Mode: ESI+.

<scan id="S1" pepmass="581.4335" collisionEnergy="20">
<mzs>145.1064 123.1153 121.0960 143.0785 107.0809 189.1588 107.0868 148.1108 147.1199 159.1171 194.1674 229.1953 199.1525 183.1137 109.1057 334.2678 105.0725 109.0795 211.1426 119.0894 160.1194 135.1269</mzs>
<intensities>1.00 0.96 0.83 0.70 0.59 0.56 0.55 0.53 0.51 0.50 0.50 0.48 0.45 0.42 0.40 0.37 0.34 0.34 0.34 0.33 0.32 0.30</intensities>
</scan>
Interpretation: Ion formula probably C41H57O2+. This scan alone may not settle the call. Much of the strong signal is not assigned to this ion. tR 7.8 min.

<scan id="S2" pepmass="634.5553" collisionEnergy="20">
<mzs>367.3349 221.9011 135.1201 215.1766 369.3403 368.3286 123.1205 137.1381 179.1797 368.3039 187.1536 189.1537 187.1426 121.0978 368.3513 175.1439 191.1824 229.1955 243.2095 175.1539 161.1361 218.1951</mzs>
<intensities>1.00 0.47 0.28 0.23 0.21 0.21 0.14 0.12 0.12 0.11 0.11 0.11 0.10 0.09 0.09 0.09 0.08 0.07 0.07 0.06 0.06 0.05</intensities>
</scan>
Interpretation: Ion formula probably C43H72NO2+. tR 7.6 min.

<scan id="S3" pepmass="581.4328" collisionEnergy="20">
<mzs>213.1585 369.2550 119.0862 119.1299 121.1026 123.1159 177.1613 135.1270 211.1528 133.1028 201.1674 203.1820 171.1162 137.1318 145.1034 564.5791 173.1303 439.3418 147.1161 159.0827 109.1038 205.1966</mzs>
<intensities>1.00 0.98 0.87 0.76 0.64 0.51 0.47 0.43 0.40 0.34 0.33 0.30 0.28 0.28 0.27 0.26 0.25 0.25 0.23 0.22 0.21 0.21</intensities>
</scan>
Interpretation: Ion formula probably C41H57O2+. This scan alone may not settle the call. Much of the strong signal is not assigned to this ion. tR 7.7 min.

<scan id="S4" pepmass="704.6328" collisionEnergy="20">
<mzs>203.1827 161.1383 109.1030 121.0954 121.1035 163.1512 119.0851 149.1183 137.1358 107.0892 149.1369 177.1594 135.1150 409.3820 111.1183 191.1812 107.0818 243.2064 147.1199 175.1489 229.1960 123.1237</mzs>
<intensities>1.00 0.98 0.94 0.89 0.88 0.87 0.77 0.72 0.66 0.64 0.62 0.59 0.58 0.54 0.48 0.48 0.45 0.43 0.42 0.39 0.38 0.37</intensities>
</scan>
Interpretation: Ion formula probably C48H82NO2+. Much of the strong signal is not assigned to this ion. tR 7.6 min.

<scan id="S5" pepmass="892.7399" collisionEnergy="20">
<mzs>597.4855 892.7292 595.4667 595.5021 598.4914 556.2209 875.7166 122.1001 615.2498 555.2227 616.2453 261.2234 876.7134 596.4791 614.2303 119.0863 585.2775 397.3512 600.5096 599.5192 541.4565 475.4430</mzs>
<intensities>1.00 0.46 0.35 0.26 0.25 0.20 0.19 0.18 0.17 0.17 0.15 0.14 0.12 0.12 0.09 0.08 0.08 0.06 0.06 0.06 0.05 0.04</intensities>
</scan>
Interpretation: Ion formula probably C57H98NO6+. This scan alone may not settle the call. tR 7.6 min.

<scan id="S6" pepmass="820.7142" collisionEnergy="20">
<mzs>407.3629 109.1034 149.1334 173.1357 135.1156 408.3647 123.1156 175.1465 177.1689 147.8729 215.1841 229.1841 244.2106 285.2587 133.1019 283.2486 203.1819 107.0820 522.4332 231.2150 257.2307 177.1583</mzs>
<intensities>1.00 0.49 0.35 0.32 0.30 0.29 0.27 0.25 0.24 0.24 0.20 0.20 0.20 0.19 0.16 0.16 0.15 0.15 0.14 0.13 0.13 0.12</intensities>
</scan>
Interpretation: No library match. No formula scored well. Low-mass fragments fit 149.1334 C11H17+, 133.1019 C10H13+. tR 7.7 min.

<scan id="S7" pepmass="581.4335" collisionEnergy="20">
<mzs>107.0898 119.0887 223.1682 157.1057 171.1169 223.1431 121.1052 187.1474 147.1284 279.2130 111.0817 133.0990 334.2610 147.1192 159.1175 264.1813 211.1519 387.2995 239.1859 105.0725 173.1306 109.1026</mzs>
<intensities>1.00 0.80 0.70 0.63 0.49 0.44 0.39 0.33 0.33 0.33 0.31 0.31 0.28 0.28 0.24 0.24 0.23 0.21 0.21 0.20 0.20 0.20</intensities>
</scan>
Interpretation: Ion formula probably C41H57O2+. This scan alone may not settle the call. Much of the strong signal is not assigned to this ion. tR 7.8 min.

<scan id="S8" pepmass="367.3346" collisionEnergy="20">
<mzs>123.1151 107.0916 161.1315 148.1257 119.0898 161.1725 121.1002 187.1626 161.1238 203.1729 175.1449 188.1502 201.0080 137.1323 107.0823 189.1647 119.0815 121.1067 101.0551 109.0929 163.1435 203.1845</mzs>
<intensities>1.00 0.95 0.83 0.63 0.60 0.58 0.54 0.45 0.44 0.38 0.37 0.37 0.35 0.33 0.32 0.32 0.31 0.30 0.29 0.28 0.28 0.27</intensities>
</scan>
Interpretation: Ion formula probably C27H43+. This scan alone may not settle the call. Much of the strong signal is not assigned to this ion. tR 7.6 min.

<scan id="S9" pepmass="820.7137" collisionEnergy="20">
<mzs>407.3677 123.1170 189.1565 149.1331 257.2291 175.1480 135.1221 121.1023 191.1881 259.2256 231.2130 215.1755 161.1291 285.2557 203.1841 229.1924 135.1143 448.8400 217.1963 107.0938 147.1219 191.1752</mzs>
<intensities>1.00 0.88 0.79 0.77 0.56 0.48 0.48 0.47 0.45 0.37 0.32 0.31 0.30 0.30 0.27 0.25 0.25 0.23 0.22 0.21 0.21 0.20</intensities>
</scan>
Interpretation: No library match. No formula scored well. Low-mass fragments fit 149.1331 C11H17+. tR 7.7 min.

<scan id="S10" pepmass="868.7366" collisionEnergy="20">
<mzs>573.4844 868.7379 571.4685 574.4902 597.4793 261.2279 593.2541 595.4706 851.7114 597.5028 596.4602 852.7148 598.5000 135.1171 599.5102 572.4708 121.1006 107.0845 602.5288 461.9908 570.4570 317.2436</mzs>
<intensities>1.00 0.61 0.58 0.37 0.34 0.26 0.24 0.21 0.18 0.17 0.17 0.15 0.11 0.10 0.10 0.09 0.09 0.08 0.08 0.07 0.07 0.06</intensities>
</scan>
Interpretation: Composition C55H98NO6+; not identified further. This scan alone may not settle the call. tR 7.7 min.

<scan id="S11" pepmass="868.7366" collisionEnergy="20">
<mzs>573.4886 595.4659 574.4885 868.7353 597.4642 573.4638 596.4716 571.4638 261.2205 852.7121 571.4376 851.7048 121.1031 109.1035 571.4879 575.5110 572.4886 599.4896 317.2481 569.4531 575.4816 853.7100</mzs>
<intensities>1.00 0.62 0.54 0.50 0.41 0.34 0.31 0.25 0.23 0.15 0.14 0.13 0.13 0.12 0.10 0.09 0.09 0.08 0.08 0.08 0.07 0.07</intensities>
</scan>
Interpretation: Composition C55H98NO6+; not identified further. Class: Glycerolipids. This scan alone may not settle the call. tR 7.7 min.
Annotated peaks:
  868.7353: precursor
  852.7121: C54H94NO6+ (loss of CH4)
  574.4885: C36H64NO4+
  573.4886: C37H65O4+
  572.4886: C33H66NO6+
  571.4638: C36H61NO4+•
  571.4376: C36H59O5+
  317.2481: C21H33O2+
  261.2205: C18H29O+

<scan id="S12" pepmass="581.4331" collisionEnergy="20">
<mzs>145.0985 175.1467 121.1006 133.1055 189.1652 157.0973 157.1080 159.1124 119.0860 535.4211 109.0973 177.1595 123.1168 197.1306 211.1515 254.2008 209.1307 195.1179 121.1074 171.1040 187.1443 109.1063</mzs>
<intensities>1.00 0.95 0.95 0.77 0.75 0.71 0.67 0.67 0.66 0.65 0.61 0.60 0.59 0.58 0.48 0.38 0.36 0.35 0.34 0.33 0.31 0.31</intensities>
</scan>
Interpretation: Ion formula probably C41H57O2+. This scan alone may not settle the call. Much of the strong signal is not assigned to this ion. tR 7.7 min.

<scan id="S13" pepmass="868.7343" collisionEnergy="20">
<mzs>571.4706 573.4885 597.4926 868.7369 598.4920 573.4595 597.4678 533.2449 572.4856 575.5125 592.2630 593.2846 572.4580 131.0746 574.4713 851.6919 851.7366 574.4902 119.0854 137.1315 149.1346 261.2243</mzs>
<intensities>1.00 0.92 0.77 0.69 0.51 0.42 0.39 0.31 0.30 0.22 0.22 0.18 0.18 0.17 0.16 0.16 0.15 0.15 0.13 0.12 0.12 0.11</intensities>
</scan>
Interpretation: Composition C55H98NO6+; not identified further. This scan alone may not settle the call. tR 7.7 min.

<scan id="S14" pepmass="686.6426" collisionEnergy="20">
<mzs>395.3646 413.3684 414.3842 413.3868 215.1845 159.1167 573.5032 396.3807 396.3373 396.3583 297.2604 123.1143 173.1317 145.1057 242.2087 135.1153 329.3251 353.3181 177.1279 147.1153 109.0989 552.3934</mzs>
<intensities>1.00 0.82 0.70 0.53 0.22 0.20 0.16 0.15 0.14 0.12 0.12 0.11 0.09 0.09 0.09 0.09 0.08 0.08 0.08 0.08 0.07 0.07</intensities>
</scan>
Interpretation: Ion formula probably C45H84NO3+. Class: Steroids and steroid derivatives. tR 7.7 min.
Annotated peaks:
  414.3842: C29H50O+•
  413.3684: C28H47NO+•
  297.2604: C22H33+
  177.1279: C12H17O+
  159.1167: C12H15+

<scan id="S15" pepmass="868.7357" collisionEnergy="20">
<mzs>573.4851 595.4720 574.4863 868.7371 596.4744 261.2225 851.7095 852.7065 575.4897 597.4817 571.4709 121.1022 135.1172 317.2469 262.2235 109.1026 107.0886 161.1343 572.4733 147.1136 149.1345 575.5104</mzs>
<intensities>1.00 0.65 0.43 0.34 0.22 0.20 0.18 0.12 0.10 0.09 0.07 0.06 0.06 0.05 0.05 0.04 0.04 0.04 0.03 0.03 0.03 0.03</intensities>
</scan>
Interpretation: Composition C55H98NO6+; not identified further. Class: Glycerolipids. tR 7.7 min.
Annotated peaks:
  868.7371: precursor
  852.7065: C54H94NO6+ (loss of CH4)
  851.7095: C55H95O6+ (loss of NH3)
  595.4720: C39H63O4+
  571.4709: C37H63O4+
  317.2469: C21H33O2+
  261.2225: C18H29O+

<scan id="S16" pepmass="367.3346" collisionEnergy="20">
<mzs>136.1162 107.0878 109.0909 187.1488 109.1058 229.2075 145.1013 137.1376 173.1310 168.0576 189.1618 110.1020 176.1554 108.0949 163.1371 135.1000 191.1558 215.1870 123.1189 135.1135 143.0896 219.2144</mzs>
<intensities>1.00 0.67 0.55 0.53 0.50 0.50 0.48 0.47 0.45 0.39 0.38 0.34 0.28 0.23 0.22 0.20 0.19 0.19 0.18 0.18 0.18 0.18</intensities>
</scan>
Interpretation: Ion formula probably C27H43+. This scan alone may not settle the call. Much of the strong signal is not assigned to this ion. tR 7.6 min.

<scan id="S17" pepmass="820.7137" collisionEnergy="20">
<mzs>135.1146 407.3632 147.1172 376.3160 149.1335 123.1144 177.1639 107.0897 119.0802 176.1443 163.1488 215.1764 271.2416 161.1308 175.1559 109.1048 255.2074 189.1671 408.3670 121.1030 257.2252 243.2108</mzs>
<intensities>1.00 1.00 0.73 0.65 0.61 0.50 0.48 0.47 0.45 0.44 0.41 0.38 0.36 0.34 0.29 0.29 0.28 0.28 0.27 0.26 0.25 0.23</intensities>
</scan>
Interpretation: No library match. No formula scored well. Low-mass fragments fit 163.1488 C12H19+, 149.1335 C11H17+, 147.1172 C11H15+. tR 7.7 min.

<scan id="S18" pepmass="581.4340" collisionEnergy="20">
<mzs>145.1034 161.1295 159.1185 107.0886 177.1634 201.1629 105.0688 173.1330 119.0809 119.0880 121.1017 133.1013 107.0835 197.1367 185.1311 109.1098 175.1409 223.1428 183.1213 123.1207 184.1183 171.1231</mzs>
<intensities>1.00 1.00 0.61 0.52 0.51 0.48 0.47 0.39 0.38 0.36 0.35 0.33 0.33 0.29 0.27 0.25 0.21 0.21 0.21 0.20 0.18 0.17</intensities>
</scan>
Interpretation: Ion formula probably C41H57O2+. This scan alone may not settle the call. Much of the strong signal is not assigned to this ion. tR 7.7 min.

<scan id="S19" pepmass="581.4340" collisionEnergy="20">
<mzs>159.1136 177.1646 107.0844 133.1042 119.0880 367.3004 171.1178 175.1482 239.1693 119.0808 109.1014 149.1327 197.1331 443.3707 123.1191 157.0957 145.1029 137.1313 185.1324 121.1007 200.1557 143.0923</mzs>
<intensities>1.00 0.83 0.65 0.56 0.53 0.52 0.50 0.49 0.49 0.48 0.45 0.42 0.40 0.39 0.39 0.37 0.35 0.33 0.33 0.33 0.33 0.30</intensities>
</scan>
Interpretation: Ion formula probably C41H57O2+. This scan alone may not settle the call. Much of the strong signal is not assigned to this ion. tR 7.7 min.

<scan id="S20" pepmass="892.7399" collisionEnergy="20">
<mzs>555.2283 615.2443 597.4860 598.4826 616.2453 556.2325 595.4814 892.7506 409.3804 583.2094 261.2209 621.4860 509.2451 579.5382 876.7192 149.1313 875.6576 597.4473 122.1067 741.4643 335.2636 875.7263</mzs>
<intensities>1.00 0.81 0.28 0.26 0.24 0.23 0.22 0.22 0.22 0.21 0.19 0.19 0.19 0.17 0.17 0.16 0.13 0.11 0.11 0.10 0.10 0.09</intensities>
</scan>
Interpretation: Ion formula probably C57H98NO6+. Much of the strong signal is not assigned to this ion. tR 7.6 min.

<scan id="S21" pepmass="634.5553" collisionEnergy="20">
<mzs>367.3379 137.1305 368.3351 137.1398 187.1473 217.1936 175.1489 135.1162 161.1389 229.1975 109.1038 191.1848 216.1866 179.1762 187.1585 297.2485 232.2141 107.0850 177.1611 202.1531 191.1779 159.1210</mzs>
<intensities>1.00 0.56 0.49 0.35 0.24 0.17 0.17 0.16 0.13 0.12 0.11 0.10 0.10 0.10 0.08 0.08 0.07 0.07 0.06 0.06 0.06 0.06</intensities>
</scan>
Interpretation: Ion formula probably C43H72NO2+. This scan alone may not settle the call. Much of the strong signal is not assigned to this ion. tR 7.6 min.

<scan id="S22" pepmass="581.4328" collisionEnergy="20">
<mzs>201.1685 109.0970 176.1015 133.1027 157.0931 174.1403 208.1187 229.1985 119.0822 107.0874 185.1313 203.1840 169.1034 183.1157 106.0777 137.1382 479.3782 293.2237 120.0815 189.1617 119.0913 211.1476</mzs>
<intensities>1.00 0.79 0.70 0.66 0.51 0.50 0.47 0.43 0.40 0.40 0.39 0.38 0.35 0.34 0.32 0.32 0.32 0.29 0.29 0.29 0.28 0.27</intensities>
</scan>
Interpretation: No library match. No formula scored well. Low-mass fragments fit 133.1027 C10H13+, 120.0815 C8H10N+. tR 7.7 min.

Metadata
Listed for the study as a whole: Arabidopsis thaliana, Oryza sativa, Solanum melongena, blank sample
Mass spectrometer: Waters XEVO-G2QTOF
Dataset: A lipidome atlas in MS-DIAL 4 (Plants study)
